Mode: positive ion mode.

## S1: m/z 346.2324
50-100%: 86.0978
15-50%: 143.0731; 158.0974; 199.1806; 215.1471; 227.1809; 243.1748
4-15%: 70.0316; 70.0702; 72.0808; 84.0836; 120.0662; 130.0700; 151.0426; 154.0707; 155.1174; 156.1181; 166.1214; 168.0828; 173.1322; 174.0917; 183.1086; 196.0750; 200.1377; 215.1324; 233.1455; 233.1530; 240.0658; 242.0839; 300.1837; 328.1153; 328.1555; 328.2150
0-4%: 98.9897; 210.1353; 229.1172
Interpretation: By mass alone: 173.1322 C13H17+, 158.0974 C11H12N+, 120.0662 C4H10NO3+, 72.0808 C4H10N+. It comes off at 4.7 min.

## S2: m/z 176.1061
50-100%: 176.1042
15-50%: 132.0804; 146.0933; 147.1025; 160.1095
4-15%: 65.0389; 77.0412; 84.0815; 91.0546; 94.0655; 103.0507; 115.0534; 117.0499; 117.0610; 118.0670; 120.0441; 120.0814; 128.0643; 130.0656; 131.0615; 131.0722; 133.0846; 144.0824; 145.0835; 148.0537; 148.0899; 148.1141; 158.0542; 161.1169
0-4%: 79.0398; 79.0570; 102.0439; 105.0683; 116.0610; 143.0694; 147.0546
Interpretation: Neutral losses: C2H6O to 130.0656, C4H8 to 120.0441. By mass alone: 147.1025 C7H15O3+, 132.0804 C9H10N+, 130.0656 C9H8N+, 120.0814 C8H10N+, 94.0655 C6H8N+, 91.0546 C7H7+, 84.0815 C5H10N+, 65.0389 C5H5+. Commonly read as 130.0656 (indole methylene), 120.0814 (phenylalanine immonium), 91.0546 (benzyl or tropylium), though other structures fit. It comes off at 4.7 min.

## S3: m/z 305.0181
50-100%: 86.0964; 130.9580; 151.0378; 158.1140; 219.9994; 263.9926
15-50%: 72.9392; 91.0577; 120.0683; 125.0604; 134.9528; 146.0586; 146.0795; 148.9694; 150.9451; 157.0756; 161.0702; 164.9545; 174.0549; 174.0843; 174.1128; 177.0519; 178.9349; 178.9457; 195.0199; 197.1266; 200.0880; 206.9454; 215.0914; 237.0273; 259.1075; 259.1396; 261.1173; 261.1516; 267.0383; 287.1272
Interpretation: By mass alone: 125.0604 C7H9O2+, 86.0964 C5H12N+. Commonly read as 86.0964 (leucine or isoleucine immonium), though other structures fit. It comes off at 4.8 min.

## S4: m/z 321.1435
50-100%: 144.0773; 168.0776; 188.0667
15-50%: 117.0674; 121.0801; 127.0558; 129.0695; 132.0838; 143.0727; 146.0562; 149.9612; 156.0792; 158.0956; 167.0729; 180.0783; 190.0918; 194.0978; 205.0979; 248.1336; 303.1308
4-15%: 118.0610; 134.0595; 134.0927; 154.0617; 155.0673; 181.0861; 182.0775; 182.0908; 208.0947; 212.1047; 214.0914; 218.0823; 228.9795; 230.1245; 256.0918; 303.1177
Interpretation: Best ion formula, uncertain: C16H21N2O5+. Confidence 0.54. It comes off at 4.7 min.
Peak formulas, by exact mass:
- 129.0695 C10H9+
- 134.0595 C8H8NO+
- 143.0727 C10H9N+•
- 155.0673 C3H11N2O5+
- 158.0956 C11H12N+
- 167.0729 C12H9N+•
- 168.0776 C9H12O3+•
- 180.0783 C10H12O3+•
- 181.0861 C10H13O3+
- 194.0978 C14H12N+
- 205.0979 C11H13N2O2+
- 212.1047 C11H16O4+•
- 218.0823 C12H12NO3+

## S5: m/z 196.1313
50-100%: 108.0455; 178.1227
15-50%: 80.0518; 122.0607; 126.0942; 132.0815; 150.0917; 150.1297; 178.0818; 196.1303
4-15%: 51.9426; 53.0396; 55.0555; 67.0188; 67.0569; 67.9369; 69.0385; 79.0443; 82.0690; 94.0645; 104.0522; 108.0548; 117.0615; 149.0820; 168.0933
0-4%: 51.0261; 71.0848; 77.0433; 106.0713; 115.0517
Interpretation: Best ion formula, uncertain: C11H18NO2+. Confidence 0.58. It comes off at 4.7 min.
Peak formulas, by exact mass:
- 53.0396 C4H5+
- 67.0188 C4H3O+
- 94.0645 C6H8N+
- 108.0455 C6H6NO+
- 122.0607 C7H8NO+
- 132.0815 C9H10N+
- 150.0917 C9H12NO+
- 178.1227 C11H16NO+
Possible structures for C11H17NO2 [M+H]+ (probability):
- 0.13 Ganoine, CC(C)CCn1c(C=O)ccc1CO
- 0.06 Phlebopine B, CCC(C)Cn1c(C=O)ccc1CO
- 0.81 something else

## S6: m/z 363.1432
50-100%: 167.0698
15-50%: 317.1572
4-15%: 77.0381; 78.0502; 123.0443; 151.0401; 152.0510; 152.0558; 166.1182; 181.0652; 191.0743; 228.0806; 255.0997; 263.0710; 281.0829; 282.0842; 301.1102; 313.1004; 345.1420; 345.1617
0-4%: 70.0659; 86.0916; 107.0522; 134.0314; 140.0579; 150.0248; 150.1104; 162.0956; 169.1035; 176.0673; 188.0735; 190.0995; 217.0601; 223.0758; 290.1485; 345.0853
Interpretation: C19H23O7+; most likely C19H22O7 as [M+H]+. No structure assigned. Confidence 0.80. It comes off at 4.7 min.
Peak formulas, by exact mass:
- 77.0381 C6H5+
- 123.0443 C7H7O2+
- 151.0401 C8H7O3+
- 167.0698 C9H11O3+
- 181.0652 C13H9O+
- 263.0710 C17H11O3+
- 281.0829 C17H13O4+

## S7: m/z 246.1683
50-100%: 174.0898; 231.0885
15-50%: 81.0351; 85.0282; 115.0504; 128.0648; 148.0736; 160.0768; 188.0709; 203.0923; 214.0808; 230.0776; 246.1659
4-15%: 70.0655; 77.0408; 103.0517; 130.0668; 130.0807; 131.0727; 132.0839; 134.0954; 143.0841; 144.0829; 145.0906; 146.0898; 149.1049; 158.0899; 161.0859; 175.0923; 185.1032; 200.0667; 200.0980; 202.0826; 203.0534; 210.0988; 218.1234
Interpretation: By mass alone: 85.0282 C4H5O2+. It comes off at 4.8 min.

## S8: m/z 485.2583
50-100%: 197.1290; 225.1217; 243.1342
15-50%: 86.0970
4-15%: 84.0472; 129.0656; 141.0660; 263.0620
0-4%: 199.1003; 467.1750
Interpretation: Best ion formula, uncertain: C22H37N4O8+. Confidence 0.90. It comes off at 4.7 min.
Peak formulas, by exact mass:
- 86.0970 C5H12N+
- 129.0656 C5H9N2O2+
- 141.0660 C6H9N2O2+
- 197.1290 C10H17N2O2+
- 243.1342 C11H19N2O4+

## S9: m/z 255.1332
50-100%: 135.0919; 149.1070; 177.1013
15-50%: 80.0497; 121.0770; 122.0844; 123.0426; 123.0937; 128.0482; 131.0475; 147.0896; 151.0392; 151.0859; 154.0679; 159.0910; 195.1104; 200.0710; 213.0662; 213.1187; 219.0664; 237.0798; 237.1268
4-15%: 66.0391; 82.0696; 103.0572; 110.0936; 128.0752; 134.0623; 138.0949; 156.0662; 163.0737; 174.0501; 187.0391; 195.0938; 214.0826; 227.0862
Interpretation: C12H19N2O4+; most likely C12H18N2O4 as [M+H]+. No structure assigned. Confidence 0.78. It comes off at 4.7 min.
Peak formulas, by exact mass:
- 80.0497 C5H6N+
- 121.0770 C7H9N2+
- 122.0844 C7H10N2+•
- 135.0919 C8H11N2+
- 149.1070 C9H13N2+
- 151.0392 C8H7O3+
- 151.0859 C8H11N2O+
- 156.0662 C7H10NO3+
- 159.0910 C10H11N2+
- 177.1013 C10H13N2O+

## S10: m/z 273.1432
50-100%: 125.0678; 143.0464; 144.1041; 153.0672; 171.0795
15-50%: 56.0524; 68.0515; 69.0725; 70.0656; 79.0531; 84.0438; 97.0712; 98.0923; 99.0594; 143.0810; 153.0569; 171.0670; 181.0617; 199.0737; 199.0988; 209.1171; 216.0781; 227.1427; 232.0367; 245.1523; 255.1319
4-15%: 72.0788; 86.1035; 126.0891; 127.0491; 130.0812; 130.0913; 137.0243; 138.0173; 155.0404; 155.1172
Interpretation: Neutral losses: C8H13NO5 to 70.0656. By mass alone: 143.0810 C6H11N2O2+, 84.0438 C4H6NO+, 70.0656 C4H8N+. Commonly read as 84.0438 (glutamate or glutamine fragment), 70.0656 (proline immonium), though other structures fit. It comes off at 4.7 min.

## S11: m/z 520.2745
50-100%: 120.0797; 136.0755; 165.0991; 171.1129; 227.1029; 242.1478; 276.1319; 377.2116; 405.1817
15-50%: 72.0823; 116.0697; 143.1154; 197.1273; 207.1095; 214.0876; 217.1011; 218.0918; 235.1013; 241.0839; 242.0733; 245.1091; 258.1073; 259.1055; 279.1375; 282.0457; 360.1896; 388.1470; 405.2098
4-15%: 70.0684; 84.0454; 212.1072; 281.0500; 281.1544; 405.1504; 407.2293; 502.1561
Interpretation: Best ion formula, uncertain: C25H38N5O7+. Confidence 0.57. It comes off at 4.8 min.
Peak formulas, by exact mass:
- 84.0454 C4H6NO+
- 136.0755 C8H10NO+
- 165.0991 C4H13N4O3+
- 171.1129 C8H15N2O2+
- 207.1095 C6H15N4O4+
- 212.1072 C14H14NO+
- 214.0876 C13H12NO2+
- 217.1011 C17H13+
- 218.0918 C11H12N3O2+
- 227.1029 C10H15N2O4+
- 241.0839 C13H11N3O2+•
- 242.1478 C6H20N5O5+
- 258.1073 C10H16N3O5+
- 279.1375 C19H19O2+
- 281.0500 C10H9N4O6+
- 281.1544 C19H21O2+
- 282.0457 C9H8N5O6+
- 377.2116 C23H27N3O2+•
- 405.1817 C24H25N2O4+
- 407.2293 C20H31N4O5+
Possible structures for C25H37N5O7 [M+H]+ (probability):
- 0.06 CC(C)CC(NC(=O)C(CCC(N)=O)NC(=O)C(N)Cc1ccc(O)cc1)C(=O)N1CCCC1C(=O)O
- 0.05 CCC(C)C(NC(=O)C(CCC(N)=O)NC(=O)C(N)Cc1ccc(O)cc1)C(=O)N1CCCC1C(=O)O
- 0.89 something else

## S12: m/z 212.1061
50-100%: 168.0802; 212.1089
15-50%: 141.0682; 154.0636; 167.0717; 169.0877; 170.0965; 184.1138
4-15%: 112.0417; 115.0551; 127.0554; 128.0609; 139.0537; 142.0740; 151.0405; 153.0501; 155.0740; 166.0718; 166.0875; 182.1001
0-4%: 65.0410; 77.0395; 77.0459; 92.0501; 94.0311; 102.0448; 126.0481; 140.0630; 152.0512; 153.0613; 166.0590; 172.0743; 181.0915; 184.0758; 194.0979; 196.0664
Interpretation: Best ion formula, uncertain: C14H14NO+. This spectrum alone may not be enough to confirm it. Confidence 0.56. It comes off at 4.7 min.
Peak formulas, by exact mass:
- 77.0395 C6H5+
- 115.0551 C9H7+
- 127.0554 C10H7+
- 139.0537 C11H7+
- 168.0802 C12H10N+
- 169.0877 C12H11N+•
- 170.0965 C12H12N+
- 194.0979 C14H12N+
- 212.1089 C14H14NO+ precursor

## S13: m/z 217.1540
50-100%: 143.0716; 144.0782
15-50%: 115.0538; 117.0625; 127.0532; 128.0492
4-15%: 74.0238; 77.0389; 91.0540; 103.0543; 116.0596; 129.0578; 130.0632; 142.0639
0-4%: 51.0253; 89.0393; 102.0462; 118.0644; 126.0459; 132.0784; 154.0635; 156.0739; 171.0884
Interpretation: By mass alone: 74.0238 C2H4NO2+. It comes off at 4.8 min.

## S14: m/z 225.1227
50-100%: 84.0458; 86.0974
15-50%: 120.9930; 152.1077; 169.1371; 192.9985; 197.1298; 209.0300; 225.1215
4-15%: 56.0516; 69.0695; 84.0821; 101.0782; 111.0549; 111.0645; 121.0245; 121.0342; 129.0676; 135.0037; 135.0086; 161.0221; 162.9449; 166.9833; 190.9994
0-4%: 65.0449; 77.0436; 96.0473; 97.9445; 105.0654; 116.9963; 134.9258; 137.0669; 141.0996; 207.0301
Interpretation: C11H17N2O3+; most likely C11H16N2O3 as [M+H]+. No structure assigned. It comes off at 4.7 min.

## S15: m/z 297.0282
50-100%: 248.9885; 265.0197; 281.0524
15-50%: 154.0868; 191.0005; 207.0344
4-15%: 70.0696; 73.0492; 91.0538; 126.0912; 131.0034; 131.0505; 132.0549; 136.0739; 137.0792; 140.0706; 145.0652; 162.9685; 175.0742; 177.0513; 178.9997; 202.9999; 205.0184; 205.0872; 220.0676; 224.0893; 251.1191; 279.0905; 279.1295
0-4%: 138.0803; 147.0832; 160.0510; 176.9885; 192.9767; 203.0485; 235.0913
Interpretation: By mass alone: 91.0538 C7H7+. It comes off at 4.8 min.

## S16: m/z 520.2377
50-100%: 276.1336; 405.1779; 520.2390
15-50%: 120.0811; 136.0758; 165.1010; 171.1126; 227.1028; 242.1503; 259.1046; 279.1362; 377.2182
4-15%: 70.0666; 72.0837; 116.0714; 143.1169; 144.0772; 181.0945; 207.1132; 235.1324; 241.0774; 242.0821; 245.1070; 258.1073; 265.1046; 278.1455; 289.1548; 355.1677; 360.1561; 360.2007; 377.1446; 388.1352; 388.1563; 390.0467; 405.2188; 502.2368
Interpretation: By mass alone: 120.0811 C8H10N+, 116.0714 C5H10NO2+. Commonly read as 120.0811 (phenylalanine immonium), though other structures fit. It comes off at 4.8 min.

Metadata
Source given for the study: vinegar
Mass spectrometer: Agilent 5977B,  TripleTOF5600
Material: commercial vinegar
Study: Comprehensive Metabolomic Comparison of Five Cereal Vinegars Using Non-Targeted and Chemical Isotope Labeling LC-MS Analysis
